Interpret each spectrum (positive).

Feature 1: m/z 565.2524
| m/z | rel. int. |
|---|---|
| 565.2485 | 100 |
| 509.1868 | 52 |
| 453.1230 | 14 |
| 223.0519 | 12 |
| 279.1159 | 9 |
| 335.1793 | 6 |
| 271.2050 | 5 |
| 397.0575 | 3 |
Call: Best ion formula, uncertain: C29H43O7P2+. (p = 0.58). Retention 4.7 min.
Assigned peaks: 223.0519 C11H12O3P+; 271.2050 C19H27O+; 279.1159 C15H20O3P+; 453.1230 C21H27O7P2+; 509.1868 C25H35O7P2+ (loss of C4H8); 565.2485 precursor

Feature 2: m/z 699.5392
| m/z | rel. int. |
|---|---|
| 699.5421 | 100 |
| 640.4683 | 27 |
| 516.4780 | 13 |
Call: Ion C37H77N2NaO6P+, likely [M+Na]+ of C37H77N2O6P; structure open. (p = 0.96). Retention 5.4 min.
Assigned peaks: 640.4683 C34H68NNaO6P+ (loss of C3H9N); 699.5421 precursor

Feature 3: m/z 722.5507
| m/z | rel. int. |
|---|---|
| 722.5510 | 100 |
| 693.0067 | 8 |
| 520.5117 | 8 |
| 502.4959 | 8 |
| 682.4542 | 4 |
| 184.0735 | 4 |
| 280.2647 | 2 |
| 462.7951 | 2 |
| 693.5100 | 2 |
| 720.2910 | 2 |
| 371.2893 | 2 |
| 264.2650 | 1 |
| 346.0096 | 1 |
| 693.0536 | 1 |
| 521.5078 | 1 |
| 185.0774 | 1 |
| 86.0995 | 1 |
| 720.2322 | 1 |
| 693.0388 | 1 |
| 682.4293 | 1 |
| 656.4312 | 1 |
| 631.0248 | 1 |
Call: Best ion formula, uncertain: C40H78NNaO6P+. This ion alone may not settle the call. (p = 0.61). Retention 5.8 min.
Assigned peaks: 280.2647 C18H34NO+; 502.4959 C32H65NNaO+; 520.5117 C34H66NO2+; 722.5510 precursor

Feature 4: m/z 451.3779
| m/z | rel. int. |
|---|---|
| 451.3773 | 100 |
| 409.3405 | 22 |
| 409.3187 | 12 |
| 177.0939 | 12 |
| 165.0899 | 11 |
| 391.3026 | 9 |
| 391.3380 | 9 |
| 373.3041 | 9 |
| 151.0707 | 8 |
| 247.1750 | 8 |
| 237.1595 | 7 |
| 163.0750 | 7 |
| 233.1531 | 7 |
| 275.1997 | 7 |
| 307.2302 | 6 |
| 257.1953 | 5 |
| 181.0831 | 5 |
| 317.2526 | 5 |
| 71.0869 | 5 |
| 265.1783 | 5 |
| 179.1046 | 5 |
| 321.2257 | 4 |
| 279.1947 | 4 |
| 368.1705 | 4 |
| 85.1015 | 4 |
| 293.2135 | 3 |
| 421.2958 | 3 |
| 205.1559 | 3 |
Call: Best ion formula, uncertain: C28H51O4+. A better scan would help confirm this. Retention 5.6 min.

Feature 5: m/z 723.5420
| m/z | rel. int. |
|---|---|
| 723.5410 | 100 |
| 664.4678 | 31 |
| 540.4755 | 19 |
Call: Tentatively the lipid SM 34:2;O2 (C39H77N2O6P, [M+Na]+). (p = 0.55). Retention 5.4 min.
Assigned peaks: 540.4755 C34H63NNaO2+; 664.4678 C36H68NNaO6P+ (loss of C3H9N); 723.5410 precursor

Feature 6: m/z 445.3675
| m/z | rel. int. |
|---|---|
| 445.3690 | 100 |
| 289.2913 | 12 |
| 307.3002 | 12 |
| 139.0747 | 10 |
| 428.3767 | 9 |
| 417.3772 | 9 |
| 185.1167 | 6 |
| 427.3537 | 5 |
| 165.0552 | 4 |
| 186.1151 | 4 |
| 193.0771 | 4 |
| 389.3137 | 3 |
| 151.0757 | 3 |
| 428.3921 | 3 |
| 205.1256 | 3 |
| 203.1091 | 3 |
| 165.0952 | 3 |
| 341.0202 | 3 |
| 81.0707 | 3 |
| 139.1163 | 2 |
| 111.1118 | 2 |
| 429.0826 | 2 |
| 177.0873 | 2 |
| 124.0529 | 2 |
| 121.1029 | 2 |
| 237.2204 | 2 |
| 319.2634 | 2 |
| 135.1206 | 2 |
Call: Best ion formula, uncertain: C29H49O3+. A better scan would help confirm this. Retention 5.5 min.

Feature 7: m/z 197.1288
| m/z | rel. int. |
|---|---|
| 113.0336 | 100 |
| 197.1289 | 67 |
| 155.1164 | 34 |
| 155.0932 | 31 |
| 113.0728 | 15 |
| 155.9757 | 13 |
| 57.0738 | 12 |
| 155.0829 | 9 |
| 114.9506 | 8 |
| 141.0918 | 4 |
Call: Ion C10H17N2O2+, likely [M+H]+ of C10H16N2O2; structure open. Retention 5.7 min.

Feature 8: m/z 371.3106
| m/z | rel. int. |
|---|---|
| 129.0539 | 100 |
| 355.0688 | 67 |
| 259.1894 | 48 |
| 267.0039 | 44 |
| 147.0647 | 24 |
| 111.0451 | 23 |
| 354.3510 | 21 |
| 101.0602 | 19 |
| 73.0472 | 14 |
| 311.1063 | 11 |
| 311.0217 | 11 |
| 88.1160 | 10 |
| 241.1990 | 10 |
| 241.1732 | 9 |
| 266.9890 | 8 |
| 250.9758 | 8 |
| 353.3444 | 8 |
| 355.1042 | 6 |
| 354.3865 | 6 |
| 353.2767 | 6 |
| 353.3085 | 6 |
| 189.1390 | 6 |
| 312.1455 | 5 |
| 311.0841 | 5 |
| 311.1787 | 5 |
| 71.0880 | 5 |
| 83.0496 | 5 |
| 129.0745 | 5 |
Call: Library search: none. Formula: undetermined. Low-mass fragments fit 111.0451 C6H7O2+, 101.0602 C5H9O2+. Retention 4.9 min.

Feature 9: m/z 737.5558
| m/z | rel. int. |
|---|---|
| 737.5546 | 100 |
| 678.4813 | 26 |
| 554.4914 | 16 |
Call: The ion is C40H79N2NaO6P+. A better scan would help confirm this. Retention 5.7 min.

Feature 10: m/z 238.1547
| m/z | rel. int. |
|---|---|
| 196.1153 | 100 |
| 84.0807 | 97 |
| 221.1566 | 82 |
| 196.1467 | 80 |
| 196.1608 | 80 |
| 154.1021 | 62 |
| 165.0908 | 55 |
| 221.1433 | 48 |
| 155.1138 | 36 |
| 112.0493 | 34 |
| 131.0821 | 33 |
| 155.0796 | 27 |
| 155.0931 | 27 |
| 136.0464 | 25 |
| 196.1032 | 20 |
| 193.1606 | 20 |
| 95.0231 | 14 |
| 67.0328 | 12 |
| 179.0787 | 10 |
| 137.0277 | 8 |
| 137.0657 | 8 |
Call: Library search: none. Formula: undetermined. Low-mass fragments fit 131.0821 C5H11N2O2+, 84.0807 C5H10N+. Retention 5.7 min.

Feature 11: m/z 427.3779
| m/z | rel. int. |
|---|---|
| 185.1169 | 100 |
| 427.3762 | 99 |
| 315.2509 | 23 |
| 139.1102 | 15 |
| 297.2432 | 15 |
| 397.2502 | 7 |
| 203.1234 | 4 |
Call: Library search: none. Formula candidates: C26H51O4+ 0.43. Retention 5.6 min.

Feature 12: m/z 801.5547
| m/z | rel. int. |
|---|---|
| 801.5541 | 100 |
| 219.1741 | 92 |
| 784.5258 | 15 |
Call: [M+NH4]+ of C48H69N3O6; best candidate, uncertain: Irganox 3114, CC(C)(C)c1cc(Cn2c(=O)n(Cc3cc(C(C)(C)C)c(O)c(C(C)(C)C)c3)c(=O)n(Cc3cc(C(C)(C)C)c(O)c(C(C)(C)C)c3)c2=O)cc(C(C)(C)C)c1O. (p = 0.65). Retention 5.6 min.
Assigned peaks: 219.1741 C15H23O+; 784.5258 C48H70N3O6+ (loss of NH3); 801.5541 precursor
Structure candidates for C48H69N3O6 [M+NH4]+, most likely first: Irganox 3114, CC(C)(C)c1cc(Cn2c(=O)n(Cc3cc(C(C)(C)C)c(O)c(C(C)(C)C)c3)c(=O)n(Cc3cc(C(C)(C)C)c(O)c(C(C)(C)C)c3)c2=O)cc(C(C)(C)C)c1O: 0.65; none of these: 0.35

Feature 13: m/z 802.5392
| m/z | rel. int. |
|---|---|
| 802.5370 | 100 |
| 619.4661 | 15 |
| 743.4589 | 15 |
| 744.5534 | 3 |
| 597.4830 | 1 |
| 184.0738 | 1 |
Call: Probably PC 36:5, C44H78NO8P, as [M+Na]+. Retention 5.9 min.

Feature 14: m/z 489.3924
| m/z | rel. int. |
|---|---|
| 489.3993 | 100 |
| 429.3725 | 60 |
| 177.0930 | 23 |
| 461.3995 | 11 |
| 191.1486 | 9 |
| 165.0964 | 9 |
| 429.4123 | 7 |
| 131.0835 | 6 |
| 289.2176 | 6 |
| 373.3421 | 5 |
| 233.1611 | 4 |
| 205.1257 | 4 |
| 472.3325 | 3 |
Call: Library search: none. Formula: undetermined. Neutral losses: CO to 461.3995, C2H4O2 to 429.3725. Retention 5.7 min.

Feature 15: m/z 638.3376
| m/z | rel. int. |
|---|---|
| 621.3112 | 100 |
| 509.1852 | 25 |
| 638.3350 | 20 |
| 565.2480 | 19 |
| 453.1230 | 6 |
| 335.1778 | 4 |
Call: Best ion formula, uncertain: C33H54NO7P2+. (p = 0.59). Retention 4.6 min.
Assigned peaks: 335.1778 C19H28O3P+; 453.1230 C21H27O7P2+; 509.1852 C25H35O7P2+; 565.2480 C29H43O7P2+ (loss of C4H11N); 621.3112 C33H51O7P2+ (loss of NH3); 638.3350 precursor
Structure candidates for C33H50O7P2 [M+NH4]+, most likely first: CC(C)(C)c1ccc(OP2OCC3(CO2)COP(=O)(Oc2ccc(C(C)(C)C)cc2C(C)(C)C)OC3)c(C(C)(C)C)c1: 0.39; none of these: 0.61

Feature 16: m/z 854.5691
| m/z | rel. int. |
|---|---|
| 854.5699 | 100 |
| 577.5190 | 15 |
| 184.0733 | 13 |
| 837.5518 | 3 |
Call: Best ion formula, uncertain: C48H82NNaO8P+. This ion alone may not settle the call. (p = 0.63). Retention 5.6 min.

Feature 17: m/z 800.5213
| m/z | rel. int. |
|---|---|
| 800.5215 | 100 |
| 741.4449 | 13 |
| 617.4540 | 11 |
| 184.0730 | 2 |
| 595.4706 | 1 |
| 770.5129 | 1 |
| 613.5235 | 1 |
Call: Tentatively the lipid PC 36:6 (C44H76NO8P, [M+Na]+). (p = 0.60). Retention 5.5 min.
Assigned peaks: 741.4449 C41H67NaO8P+ (loss of C3H9N); 770.5129 C43H74NNaO7P+ (loss of CH2O); 800.5215 precursor

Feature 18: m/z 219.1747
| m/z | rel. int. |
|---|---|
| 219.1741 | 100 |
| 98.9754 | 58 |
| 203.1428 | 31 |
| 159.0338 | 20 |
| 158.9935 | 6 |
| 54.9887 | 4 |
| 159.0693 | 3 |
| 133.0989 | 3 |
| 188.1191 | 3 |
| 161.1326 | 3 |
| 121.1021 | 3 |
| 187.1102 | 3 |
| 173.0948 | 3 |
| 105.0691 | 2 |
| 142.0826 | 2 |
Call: The ion is C15H23O+. A better scan would help confirm this. Retention 5.6 min.

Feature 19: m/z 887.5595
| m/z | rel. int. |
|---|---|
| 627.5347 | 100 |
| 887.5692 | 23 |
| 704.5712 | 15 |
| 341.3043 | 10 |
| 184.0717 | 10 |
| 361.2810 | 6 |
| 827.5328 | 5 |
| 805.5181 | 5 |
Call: Tentatively the lipid PI 38:4 (C47H83O13P, [M+H]+). (p = 0.58). Retention 5.9 min.
Assigned peaks: 341.3043 C21H41O3+; 627.5347 C41H71O4+; 887.5692 precursor

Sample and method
Species: Homo sapiens
Material: plasma
Dataset: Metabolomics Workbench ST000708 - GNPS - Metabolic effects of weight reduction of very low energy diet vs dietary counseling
